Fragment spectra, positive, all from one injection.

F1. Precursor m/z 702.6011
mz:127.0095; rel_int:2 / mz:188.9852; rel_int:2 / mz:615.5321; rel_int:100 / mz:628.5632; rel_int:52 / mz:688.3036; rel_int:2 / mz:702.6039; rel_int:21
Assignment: Tentative formulas, best first: C44H80NO5+ (76% of fragment height). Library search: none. Retention 10.5 min.

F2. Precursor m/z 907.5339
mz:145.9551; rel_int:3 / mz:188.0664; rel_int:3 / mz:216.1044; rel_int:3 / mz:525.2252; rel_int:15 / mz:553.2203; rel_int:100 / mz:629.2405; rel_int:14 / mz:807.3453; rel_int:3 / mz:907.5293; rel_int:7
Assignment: Tentative composition C55H72N4NaO6+. (p = 0.63). Retention 10.5 min.
Chance of each structure for C55H72N4O6 [M+Na]+: Pheophytin-b, C=Cc1c(C)c2cc3nc(c4c5[nH]c(cc6nc(cc1[nH]2)C(C=O)=C6CC)c(C)c5C(=O)C4C(=O)OC)C(CCC(=O)OCC=C(C)CCCC(C)CCCC(C)CCCC(C)C)C3C 0.30 | other 0.70

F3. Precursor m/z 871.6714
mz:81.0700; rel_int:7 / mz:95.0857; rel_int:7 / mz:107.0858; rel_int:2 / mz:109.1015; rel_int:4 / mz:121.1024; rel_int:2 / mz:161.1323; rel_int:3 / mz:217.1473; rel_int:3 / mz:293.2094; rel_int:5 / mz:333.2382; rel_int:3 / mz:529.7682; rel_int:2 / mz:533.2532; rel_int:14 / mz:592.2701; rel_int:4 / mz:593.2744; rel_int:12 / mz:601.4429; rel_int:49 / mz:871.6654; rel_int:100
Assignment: Low-mass fragments fit 161.1323 C12H17+, 109.1015 C8H13+, 107.0858 C8H11+, 95.0857 C7H11+, 81.0700 C6H9+. No formula scored well. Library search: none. Retention 10.6 min.

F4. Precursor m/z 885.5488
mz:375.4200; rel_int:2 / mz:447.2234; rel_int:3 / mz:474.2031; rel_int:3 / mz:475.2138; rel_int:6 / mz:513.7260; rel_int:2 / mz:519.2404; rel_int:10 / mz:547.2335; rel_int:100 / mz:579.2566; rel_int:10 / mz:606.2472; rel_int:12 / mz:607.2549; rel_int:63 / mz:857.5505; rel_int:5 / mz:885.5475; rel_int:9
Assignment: [M+H]+ of C55H72N4O6; a weak lead is Pheophytin-b, C=Cc1c(C)c2cc3nc(c4c5[nH]c(cc6nc(cc1[nH]2)C(C=O)=C6CC)c(C)c5C(=O)C4C(=O)OC)C(CCC(=O)OCC=C(C)CCCC(C)CCCC(C)CCCC(C)C)C3C or something close to it. Class: Tetrapyrroles and derivatives. (p = 0.66). Retention 10.6 min.
Chance of each structure for C55H72N4O6 [M+H]+: Pheophytin-b, C=Cc1c(C)c2cc3nc(c4c5[nH]c(cc6nc(cc1[nH]2)C(C=O)=C6CC)c(C)c5C(=O)C4C(=O)OC)C(CCC(=O)OCC=C(C)CCCC(C)CCCC(C)CCCC(C)C)C3C 0.66 | other 0.34

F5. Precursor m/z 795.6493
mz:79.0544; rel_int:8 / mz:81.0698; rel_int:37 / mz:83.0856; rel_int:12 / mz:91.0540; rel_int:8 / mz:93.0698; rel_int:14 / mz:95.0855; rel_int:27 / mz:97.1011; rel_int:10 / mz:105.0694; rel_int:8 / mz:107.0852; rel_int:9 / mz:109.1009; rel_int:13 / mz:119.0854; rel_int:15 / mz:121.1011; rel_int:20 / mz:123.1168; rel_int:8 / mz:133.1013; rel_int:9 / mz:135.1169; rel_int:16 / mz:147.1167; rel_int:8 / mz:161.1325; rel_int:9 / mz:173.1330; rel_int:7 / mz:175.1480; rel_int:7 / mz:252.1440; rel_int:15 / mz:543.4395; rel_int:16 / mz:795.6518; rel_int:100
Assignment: Tentative composition C51H87O6+. Retention 10.6 min.

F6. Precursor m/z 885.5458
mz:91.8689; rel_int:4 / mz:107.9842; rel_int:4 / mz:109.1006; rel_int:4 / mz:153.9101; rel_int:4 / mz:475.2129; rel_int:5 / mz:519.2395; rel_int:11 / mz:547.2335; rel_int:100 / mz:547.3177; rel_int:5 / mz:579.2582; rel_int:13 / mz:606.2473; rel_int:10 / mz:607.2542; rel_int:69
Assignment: [M+H]+ of C55H72N4O6; a weak lead is Pheophytin-b, C=Cc1c(C)c2cc3nc(c4c5[nH]c(cc6nc(cc1[nH]2)C(C=O)=C6CC)c(C)c5C(=O)C4C(=O)OC)C(CCC(=O)OCC=C(C)CCCC(C)CCCC(C)CCCC(C)C)C3C or something close to it. Class: Tetrapyrroles and derivatives. (p = 0.65). Retention 10.6 min.
Chance of each structure for C55H72N4O6 [M+H]+: Pheophytin-b, C=Cc1c(C)c2cc3nc(c4c5[nH]c(cc6nc(cc1[nH]2)C(C=O)=C6CC)c(C)c5C(=O)C4C(=O)OC)C(CCC(=O)OCC=C(C)CCCC(C)CCCC(C)CCCC(C)C)C3C 0.65 | other 0.35

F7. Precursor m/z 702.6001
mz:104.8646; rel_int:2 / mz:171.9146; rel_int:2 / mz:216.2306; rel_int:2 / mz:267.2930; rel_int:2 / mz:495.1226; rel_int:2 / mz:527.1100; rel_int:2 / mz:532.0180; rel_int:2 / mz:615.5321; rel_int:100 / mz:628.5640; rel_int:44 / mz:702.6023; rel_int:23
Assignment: Tentative formulas, best first: C44H80NO5+ (61% of fragment height). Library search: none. Retention 10.7 min.

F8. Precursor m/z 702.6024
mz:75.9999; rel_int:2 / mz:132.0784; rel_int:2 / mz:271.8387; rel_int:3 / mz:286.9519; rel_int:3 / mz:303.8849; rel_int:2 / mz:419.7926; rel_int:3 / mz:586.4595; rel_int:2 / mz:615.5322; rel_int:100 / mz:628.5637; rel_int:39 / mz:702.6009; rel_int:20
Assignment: Tentative formulas, best first: C44H80NO5+ (65% of fragment height). Top candidate: [M+NH4]+ of C44H76O5. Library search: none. Retention 10.7 min.

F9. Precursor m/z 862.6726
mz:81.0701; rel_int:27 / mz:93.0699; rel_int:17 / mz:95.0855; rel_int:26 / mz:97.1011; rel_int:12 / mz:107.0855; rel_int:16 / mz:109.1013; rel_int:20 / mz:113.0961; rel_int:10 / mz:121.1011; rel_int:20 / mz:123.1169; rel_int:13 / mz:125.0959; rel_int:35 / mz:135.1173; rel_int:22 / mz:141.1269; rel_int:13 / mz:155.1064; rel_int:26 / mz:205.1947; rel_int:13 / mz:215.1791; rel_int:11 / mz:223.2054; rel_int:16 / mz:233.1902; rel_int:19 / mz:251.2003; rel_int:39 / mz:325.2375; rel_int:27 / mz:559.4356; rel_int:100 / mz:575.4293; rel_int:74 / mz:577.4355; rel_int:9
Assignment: Low-mass fragments fit 135.1173 C10H15+, 123.1169 C9H15+, 121.1011 C9H13+, 109.1013 C8H13+, 107.0855 C8H11+, 95.0855 C7H11+, 93.0699 C7H9+, 81.0701 C6H9+. No formula scored well. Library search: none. Retention 10.8 min.

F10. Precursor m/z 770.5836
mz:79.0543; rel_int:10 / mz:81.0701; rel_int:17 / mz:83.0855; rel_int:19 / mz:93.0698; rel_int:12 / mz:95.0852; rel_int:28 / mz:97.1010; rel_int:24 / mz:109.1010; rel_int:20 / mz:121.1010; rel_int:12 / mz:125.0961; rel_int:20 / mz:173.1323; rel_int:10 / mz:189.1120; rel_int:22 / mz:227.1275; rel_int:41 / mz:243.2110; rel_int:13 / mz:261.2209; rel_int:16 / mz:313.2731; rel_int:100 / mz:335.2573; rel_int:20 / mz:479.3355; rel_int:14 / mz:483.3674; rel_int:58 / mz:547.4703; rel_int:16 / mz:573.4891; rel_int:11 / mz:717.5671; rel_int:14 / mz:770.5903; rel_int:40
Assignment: Low-mass fragments fit 125.0961 C8H13O+, 121.1010 C9H13+, 109.1010 C8H13+, 97.1010 C7H13+, 95.0852 C7H11+, 93.0698 C7H9+, 83.0855 C6H11+, 81.0701 C6H9+. No formula scored well. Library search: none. Retention 10.8 min.

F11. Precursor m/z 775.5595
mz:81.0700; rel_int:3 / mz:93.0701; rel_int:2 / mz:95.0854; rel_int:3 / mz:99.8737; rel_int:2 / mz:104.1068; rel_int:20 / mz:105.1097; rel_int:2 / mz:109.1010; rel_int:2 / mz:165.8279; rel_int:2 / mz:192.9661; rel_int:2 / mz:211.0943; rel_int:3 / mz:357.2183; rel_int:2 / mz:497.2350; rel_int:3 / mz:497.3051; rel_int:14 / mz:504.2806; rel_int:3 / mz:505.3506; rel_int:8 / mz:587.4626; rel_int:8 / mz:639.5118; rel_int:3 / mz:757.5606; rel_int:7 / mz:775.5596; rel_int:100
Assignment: Low-mass fragments fit 109.1010 C8H13+, 104.1068 C5H14NO+, 95.0854 C7H11+, 93.0701 C7H9+, 81.0700 C6H9+. Commonly read as 104.1068 (choline), though other structures fit. No formula scored well. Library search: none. Retention 10.8 min.

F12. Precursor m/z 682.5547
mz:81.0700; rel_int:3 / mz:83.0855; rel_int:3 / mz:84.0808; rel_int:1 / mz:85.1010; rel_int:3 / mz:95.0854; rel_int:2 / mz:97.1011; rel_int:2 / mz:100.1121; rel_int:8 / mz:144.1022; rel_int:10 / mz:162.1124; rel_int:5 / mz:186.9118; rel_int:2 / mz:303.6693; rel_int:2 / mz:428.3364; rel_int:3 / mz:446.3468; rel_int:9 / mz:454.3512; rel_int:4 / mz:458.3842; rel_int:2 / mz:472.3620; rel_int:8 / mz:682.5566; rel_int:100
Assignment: Low-mass fragments fit 144.1022 C7H14NO2+, 100.1121 C6H14N+, 97.1011 C7H13+, 95.0854 C7H11+, 85.1010 C6H13+, 84.0808 C5H10N+, 83.0855 C6H11+, 81.0700 C6H9+. No formula scored well. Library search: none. Retention 10.8 min.

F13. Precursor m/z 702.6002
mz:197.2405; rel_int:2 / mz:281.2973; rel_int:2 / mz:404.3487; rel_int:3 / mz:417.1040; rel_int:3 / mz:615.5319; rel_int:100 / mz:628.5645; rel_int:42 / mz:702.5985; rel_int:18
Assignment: Tentative formulas, best first: C44H80NO5+ (79% of fragment height). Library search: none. Retention 10.8 min.

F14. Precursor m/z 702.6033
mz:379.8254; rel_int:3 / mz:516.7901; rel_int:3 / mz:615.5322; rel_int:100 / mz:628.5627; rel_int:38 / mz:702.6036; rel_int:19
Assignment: Tentative composition C44H80NO5+. (p = 0.53). Retention 10.9 min.

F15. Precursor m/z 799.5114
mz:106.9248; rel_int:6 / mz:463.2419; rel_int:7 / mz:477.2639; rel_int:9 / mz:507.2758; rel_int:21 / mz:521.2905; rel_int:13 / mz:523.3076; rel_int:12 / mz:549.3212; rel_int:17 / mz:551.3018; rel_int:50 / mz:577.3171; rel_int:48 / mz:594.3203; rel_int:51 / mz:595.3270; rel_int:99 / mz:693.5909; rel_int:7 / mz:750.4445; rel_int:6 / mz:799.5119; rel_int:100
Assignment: Tentative composition C51H67N4O4+. (p = 0.60). Retention 11.1 min.
Chance of each structure for C51H66N4O4 [M+H]+: CCCC1=C(C)c2cc3[nH]c(c(C)c4nc(c5c6[nH]c(cc1n2)c(CC)c6C(=O)C5)C(CCC(=O)OCC=C(C)CCC=C(C)CCC=C(C)C)C4C)c(C)c3C(C)O 0.23 | CCC1=C2C=C3N=C(C=C4N=C(C=C5NC(=C6CC(O)=C1C6=N2)C(CCC(=O)OCC=C(C)CCC=C(C)CCC=C(C)C)C5C)C(C)=C4C(C)O)C(C)=C3CC(C)C 0.09 | other 0.68

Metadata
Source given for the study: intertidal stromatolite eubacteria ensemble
MS platform: Q Exactive
Preparation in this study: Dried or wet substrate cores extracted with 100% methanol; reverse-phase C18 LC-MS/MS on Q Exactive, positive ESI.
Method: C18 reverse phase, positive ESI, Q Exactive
Core depth: top
Extract: methanol (100%)
Material: stromatolite substrate core
Study: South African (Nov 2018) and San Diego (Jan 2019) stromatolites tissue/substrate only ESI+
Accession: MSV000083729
